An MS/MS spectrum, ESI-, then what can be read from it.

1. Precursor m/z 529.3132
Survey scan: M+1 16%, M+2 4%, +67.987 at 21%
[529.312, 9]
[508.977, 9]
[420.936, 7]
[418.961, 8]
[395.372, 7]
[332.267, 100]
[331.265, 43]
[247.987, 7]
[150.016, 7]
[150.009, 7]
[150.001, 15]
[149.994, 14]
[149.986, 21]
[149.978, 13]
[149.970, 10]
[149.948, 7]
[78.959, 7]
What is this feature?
Best ion formula, uncertain: C27H47NO7P-. The selected precursor is its M+1 isotope peak. Retention time: 680 s. CE 35.

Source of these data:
Organism or sample type: Homo sapiens
Instrument: Thermo Fusion Tribrid Orbitrap
Preparation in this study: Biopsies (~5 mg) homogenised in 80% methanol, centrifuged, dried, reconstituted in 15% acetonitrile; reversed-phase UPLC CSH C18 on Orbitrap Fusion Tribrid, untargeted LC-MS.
Clinical group: ulcerative colitis
Material: colon biopsy
Treatment: before FMT-AID
Sample: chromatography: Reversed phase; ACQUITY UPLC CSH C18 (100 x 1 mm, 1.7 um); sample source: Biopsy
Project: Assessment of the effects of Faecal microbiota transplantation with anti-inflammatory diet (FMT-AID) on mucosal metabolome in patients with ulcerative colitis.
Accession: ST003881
